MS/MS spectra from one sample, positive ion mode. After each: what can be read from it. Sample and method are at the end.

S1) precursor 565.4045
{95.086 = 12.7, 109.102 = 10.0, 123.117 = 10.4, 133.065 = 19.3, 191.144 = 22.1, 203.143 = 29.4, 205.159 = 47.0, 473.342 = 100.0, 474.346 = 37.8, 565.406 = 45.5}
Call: Likely Canthaxanthin (Euglenanone), CC(C=CC=C(C)C=CC1=C(C)C(=O)CCC1(C)C)=CC=CC=C(C)C=CC=C(C)C=CC1=C(C)C(=O)CCC1(C)C or a close isomer (C40H52O2, [M+H]+). Class: Prenol lipids. Retention 17.6 min.
Ranked candidates for C40H52O2 [M+H]+: 0.23 Canthaxanthin (Euglenanone), CC(C=CC=C(C)C=CC1=C(C)C(=O)CCC1(C)C)=CC=CC=C(C)C=CC=C(C)C=CC1=C(C)C(=O)CCC1(C)C | 0.05 CC(C=CC=C(C)C=CC1=CC(=O)C(C)CC1(C)C)=CC=CC=C(C)C=CC=C(C)C=CC1=C(C)C(=O)CCC1(C)C | 0.72 something else
Fragment ions: 565.406 precursor | 473.342 C33H45O2+ loss of C7H8 | 205.159 C14H21O+ | 203.143 C14H19O+ | 191.144 C13H19O+ | 133.065 C9H9O+ | 123.117 C9H15+ | 109.102 C8H13+ | 95.086 C7H11+

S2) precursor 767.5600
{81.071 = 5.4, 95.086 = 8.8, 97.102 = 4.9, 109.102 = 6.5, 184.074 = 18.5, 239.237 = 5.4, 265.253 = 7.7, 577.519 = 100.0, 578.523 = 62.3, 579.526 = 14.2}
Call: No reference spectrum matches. No confident formula. Low-mass fragments fit 109.102 C8H13+, 95.086 C7H11+, 81.071 C6H9+. Retention 17.6 min.

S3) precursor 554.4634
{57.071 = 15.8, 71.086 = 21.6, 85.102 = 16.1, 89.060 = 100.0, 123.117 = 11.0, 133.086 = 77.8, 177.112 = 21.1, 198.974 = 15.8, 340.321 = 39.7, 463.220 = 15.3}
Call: Tentatively CCCCCCCCCCCCCCCOCCOCCOCCOCCOCCOCCOCCO or a related isomer (C29H60O8, [M+NH4]+). Class: Organooxygen compounds. Retention 17.8 min.
Ranked candidates for C29H60O8 [M+NH4]+: 0.61 CCCCCCCCCCCCCCCOCCOCCOCCOCCOCCOCCOCCO | 0.39 something else
Fragment ions: 123.117 C9H15+ | 85.102 C6H13+ | 71.086 C5H11+ | 57.071 C4H9+

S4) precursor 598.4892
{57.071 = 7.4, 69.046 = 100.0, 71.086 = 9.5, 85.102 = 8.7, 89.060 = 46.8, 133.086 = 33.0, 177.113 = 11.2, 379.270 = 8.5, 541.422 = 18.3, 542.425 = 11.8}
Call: Ion formula C31H68NO9+; adduct and structure open. Retention 17.8 min.

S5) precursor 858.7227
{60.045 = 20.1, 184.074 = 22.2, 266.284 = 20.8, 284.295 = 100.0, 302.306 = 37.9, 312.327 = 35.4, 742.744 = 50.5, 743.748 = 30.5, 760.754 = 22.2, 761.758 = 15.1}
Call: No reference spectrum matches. No confident formula. Low-mass fragments fit 60.045 C2H6NO+. Retention 17.8 min.

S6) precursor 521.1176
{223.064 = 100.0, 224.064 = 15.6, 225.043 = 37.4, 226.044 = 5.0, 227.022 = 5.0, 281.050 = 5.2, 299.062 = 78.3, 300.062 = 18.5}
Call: Likely siloxane background ion. Retention 17.8 min.

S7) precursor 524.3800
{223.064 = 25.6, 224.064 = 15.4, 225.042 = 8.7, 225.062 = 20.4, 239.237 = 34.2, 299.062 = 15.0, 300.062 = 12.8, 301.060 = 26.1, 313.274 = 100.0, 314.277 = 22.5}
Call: C26H54NO9+; most likely C26H50O9 as [M+NH4]+. No structure assigned. Retention 17.9 min.
Fragment ions: 313.274 C19H37O3+ | 239.237 C16H31O+ | 225.062 C7H13O8+

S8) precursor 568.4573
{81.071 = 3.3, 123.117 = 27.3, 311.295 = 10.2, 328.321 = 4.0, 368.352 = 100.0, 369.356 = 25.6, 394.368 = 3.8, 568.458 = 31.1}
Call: C33H62NO6+; most likely C33H61NO6 as [M+H]+. No structure assigned. Retention 17.9 min.
Ranked candidates for C33H61NO6 [M+H]+: 0.21 CCCCCCCCCCCCCCCCCC(=O)OCCN1C(C)(C)CC(OC(=O)CCC(=O)O)CC1(C)C (in silico) | 0.79 something else
Fragment ions: 568.458 precursor | 368.352 C23H46NO2+ | 311.295 C20H39O2+ | 123.117 C9H15+

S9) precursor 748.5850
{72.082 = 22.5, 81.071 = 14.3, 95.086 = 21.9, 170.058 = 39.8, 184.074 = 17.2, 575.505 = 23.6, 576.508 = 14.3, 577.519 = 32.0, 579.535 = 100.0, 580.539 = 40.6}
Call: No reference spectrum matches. No confident formula. Low-mass fragments fit 95.086 C7H11+, 81.071 C6H9+, 72.082 C4H10N+. Retention 17.9 min.

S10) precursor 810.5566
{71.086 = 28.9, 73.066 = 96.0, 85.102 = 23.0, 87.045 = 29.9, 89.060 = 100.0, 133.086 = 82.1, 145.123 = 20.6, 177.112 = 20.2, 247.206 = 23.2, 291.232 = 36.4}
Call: Tentatively CCCCCCCCCc1ccc(OCCOCCOCCOCCOCCOCCOCCOCCOCCOCCOCCOCCOCCO)cc1 or a related isomer (C41H76O14, [M+NH4]+). Retention 17.9 min.
Ranked candidates for C41H76O14 [M+NH4]+: 0.23 CCCCCCCCCc1ccc(OCCOCCOCCOCCOCCOCCOCCOCCOCCOCCOCCOCCOCCO)cc1 | 0.05 CCCCCCC(C)(C)c1ccc(OCCOCCOCCOCCOCCOCCOCCOCCOCCOCCOCCOCCOCCO)cc1 | 0.05 CCC(C)CCC(CC)c1ccc(OCCOCCOCCOCCOCCOCCOCCOCCOCCOCCOCCOCCOCCO)cc1 | 0.03 CCCCCC(C)(CC)c1ccc(OCCOCCOCCOCCOCCOCCOCCOCCOCCOCCOCCOCCOCCO)cc1 | 0.64 something else
Fragment ions: 291.232 C19H31O2+ | 247.206 C17H27O+ | 177.112 C8H17O4+ | 145.123 C8H17O2+ | 133.086 C6H13O3+ | 89.060 C4H9O2+ | 87.045 C4H7O2+ | 85.102 C6H13+ | 73.066 C4H9O+ | 71.086 C5H11+

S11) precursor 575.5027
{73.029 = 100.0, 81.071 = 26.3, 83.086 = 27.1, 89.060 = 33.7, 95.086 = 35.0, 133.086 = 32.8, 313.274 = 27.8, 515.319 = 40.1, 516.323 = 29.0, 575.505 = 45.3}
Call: Tentative composition C37H67O4+. Retention 18.0 min.
Fragment ions: 575.505 precursor | 313.274 C19H37O3+ | 95.086 C7H11+ | 83.086 C6H11+ | 81.071 C6H9+ | 73.029 C3H5O2+

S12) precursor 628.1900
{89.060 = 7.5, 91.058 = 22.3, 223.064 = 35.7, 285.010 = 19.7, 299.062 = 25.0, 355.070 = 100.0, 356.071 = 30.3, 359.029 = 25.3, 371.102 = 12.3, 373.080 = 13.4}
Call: Likely siloxane background ion. Retention 18.0 min.

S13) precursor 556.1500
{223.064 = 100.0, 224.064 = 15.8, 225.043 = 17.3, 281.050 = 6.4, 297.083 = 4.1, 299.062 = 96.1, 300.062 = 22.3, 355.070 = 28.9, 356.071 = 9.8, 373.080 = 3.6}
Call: Likely siloxane background ion. Retention 18.0 min.

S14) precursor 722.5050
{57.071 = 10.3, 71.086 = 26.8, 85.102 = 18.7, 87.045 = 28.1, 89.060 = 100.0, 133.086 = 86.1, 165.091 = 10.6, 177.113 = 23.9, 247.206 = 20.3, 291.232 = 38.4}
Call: Tentatively CCCCCCCCCc1ccc(OCCOCCOCCOCCOCCOCCOCCOCCOCCOCCOCCO)cc1 or a related isomer (C37H68O12, [M+NH4]+). Class: Phenol ethers. Retention 18.0 min.
Ranked candidates for C37H68O12 [M+NH4]+: 0.37 CCCCCCCCCc1ccc(OCCOCCOCCOCCOCCOCCOCCOCCOCCOCCOCCO)cc1 | 0.11 CCCCCCC(C)(C)c1ccc(OCCOCCOCCOCCOCCOCCOCCOCCOCCOCCOCCO)cc1 | 0.06 CCC(C)CCC(CC)c1ccc(OCCOCCOCCOCCOCCOCCOCCOCCOCCOCCOCCO)cc1 | 0.46 something else
Fragment ions: 291.232 C19H31O2+ | 247.206 C17H27O+ | 177.113 C8H17O4+ | 165.091 C10H13O2+ | 133.086 C6H13O3+ | 89.060 C4H9O2+ | 87.045 C4H7O2+ | 85.102 C6H13+ | 71.086 C5H11+ | 57.071 C4H9+

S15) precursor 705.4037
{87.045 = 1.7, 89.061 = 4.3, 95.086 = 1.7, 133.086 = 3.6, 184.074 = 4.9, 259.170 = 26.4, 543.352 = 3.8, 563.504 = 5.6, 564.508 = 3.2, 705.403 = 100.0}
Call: Tentative composition C33H62NaO14+. Retention 18.1 min.
Fragment ions: 705.403 precursor | 543.352 C27H52NaO9+ | 184.074 C9H12O4+• | 133.086 C6H13O3+ | 95.086 C7H11+ | 89.061 C4H9O2+ | 87.045 C4H7O2+

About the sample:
Source: Nostoc punctiforme
Acquired on: Q Exactive
Preparation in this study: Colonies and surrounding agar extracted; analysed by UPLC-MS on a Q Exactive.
Genotype: pks2 knockout
Strain: ATCC 29133 (PCC 73102)
Extract: colony and surrounding agar
Dataset: Nostoc punctiforme ATCC 29133
